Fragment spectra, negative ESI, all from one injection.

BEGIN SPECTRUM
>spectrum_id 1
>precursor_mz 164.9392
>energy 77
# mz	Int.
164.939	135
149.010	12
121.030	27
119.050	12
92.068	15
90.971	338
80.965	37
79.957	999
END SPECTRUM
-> Likely inorganic or metal-containing ion. It comes off at 24.9 min.

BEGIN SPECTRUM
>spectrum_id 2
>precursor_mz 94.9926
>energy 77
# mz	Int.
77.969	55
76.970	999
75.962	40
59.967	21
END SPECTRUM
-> Likely inorganic or metal-containing ion. The spectrum may be mixed. It comes off at 24.9 min.

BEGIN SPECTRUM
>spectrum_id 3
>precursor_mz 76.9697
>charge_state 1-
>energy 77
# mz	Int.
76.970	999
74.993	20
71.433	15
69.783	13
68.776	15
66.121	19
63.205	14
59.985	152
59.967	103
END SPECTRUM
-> Likely inorganic or metal-containing ion. The spectrum may be mixed. It comes off at 24.8 min.

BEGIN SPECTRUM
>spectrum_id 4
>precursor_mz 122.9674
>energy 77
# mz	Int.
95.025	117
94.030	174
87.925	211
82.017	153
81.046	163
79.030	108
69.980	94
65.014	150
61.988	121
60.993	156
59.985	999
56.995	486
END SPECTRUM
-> Unknown. It comes off at 24.7 min.

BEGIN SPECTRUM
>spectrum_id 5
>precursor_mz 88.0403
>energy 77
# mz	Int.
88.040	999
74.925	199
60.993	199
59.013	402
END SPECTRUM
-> C3H6NO2-; most likely C3H7NO2 as [M-H]-. No structure assigned. It comes off at 24.5 min.
Chance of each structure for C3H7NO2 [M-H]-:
- beta-Alanine, NCCC(=O)O, p=14%
- none of these, p=86%
Assigned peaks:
- m/z 88.040 C3H6NO2- (precursor)
- m/z 59.013 C2H3O2- (CH3N lost)

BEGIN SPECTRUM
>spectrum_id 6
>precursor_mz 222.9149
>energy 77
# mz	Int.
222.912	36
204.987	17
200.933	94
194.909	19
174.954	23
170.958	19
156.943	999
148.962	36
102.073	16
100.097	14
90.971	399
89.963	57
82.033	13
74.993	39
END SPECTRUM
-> Likely inorganic or metal-containing ion. It comes off at 24.6 min.

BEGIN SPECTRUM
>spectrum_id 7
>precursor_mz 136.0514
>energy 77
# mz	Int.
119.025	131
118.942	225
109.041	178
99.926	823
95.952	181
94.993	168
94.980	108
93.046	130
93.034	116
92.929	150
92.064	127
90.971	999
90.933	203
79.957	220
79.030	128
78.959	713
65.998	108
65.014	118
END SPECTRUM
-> Best ion formula, uncertain: C6H6N3O-. Much of the strong signal is not assigned to this ion. It comes off at 25.0 min.

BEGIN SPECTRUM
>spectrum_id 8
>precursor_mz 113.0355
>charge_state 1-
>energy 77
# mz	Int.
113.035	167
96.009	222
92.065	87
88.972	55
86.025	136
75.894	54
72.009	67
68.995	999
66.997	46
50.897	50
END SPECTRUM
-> C4H5N2O2-; most likely C4H6N2O2 as [M-H]-. No structure assigned. Much of the strong signal is not assigned to this ion. It comes off at 25.1 min.

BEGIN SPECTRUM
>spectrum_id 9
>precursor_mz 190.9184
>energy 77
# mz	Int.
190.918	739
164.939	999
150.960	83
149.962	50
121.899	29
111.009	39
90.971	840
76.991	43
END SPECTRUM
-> Likely inorganic or metal-containing ion. It comes off at 25.0 min.

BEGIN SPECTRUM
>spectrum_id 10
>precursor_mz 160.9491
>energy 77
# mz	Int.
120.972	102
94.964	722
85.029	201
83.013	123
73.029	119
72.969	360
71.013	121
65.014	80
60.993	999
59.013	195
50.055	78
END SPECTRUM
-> Not annotated. It comes off at 25.0 min.

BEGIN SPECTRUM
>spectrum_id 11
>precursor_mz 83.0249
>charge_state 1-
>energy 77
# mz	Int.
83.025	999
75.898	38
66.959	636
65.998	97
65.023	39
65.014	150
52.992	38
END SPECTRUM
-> Losses from the precursor: NH3 to 65.998, H2O to 65.014. It comes off at 25.0 min.

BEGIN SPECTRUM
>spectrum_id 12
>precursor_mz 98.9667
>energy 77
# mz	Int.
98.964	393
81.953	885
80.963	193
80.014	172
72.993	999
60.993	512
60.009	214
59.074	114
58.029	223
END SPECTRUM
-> Not annotated. It comes off at 25.1 min.

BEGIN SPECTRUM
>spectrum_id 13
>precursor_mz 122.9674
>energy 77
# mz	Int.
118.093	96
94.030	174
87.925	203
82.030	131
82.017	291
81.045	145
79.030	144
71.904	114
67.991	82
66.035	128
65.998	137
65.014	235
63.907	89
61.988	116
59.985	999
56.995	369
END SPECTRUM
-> Unknown. It comes off at 25.1 min.

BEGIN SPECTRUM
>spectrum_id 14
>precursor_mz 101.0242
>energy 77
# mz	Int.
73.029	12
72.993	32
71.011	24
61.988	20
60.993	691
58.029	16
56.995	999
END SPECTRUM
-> Composition C4H5O3-; not identified further. Much of the strong signal is not assigned to this ion. The spectrum may be mixed. It comes off at 25.1 min.

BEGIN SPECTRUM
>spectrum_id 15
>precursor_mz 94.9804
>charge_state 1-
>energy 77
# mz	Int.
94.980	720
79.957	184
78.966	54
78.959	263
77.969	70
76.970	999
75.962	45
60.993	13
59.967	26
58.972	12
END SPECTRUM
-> Likely inorganic or metal-containing ion. It comes off at 25.1 min.

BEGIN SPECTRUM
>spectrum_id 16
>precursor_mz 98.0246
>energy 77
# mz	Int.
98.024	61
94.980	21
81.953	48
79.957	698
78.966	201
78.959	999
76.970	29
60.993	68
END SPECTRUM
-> Best ion formula, uncertain: C4H4NO2-. It comes off at 24.7 min.

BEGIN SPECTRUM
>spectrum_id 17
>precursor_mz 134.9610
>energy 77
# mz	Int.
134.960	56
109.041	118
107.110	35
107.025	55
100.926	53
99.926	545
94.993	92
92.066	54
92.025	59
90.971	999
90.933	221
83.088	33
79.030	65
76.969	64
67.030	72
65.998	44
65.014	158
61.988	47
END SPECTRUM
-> Losses from the precursor: CO2 to 90.971. It comes off at 24.8 min.

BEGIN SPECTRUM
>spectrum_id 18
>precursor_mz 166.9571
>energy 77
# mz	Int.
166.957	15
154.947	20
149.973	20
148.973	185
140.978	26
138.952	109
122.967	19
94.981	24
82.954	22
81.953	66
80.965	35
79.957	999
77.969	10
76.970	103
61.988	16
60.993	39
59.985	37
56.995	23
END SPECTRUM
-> Likely inorganic or metal-containing ion. It comes off at 24.9 min.

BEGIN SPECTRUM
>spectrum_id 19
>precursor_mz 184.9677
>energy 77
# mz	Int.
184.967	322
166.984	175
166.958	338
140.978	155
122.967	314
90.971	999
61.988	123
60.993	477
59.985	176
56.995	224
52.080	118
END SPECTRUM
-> Likely inorganic or metal-containing ion. It comes off at 24.8 min.

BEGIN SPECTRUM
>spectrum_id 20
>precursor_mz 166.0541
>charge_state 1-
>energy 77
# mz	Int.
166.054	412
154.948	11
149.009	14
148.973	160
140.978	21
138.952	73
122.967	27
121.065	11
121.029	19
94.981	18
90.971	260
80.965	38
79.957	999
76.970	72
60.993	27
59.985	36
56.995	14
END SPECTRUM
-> C5H12NO3S-; most likely C5H13NO3S as [M-H]-. No structure assigned. Class: Organic sulfonic acids and derivatives. It comes off at 25.0 min.
Chance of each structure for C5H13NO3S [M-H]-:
- 2-(propylamino)ethanesulfonic acid, CCCNCCS(=O)(=O)O, p=11%
- 2-(propan-2-ylamino)ethanesulfonic acid, CC(C)NCCS(=O)(=O)O, p=4%
- none of these, p=85%
Assigned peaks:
- m/z 166.054 C5H12NO3S- (precursor)
- m/z 76.970 CHO2S- (C4H11NO lost)

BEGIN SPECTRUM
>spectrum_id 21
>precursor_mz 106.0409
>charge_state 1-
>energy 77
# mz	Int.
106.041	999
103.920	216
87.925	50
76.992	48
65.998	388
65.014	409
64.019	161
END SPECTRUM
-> Best ion formula, uncertain: C5H4N3-. It comes off at 25.1 min.

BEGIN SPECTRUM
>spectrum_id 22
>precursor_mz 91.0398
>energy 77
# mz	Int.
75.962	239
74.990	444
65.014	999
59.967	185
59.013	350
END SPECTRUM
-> C3H7O3-; most likely C3H8O3 as [M-H]-. No structure assigned. The spectrum may be mixed. It comes off at 24.9 min.

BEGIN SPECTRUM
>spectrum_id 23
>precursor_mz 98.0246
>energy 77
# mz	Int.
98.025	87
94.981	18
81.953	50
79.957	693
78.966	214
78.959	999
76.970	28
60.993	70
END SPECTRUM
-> Best ion formula, uncertain: C4H4NO2-. It comes off at 25.0 min.

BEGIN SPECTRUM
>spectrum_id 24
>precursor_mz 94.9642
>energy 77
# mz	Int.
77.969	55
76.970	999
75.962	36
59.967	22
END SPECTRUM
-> Likely inorganic or metal-containing ion. The spectrum may be mixed. It comes off at 24.9 min.

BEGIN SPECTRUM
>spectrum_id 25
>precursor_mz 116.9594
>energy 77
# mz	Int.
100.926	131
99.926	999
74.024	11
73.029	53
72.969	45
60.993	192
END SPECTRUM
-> Likely inorganic or metal-containing ion. The spectrum may be mixed. It comes off at 25.0 min.

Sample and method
Study organism: Mus musculus
Instrument: Thermo Q Exactive Orbitrap
Run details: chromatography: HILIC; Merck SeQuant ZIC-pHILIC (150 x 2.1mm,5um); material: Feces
Title: Human to mouse microbiota transfer model demonstrates disease-modifying effects of the short-chain fatty acid biotherapy modified microbiota
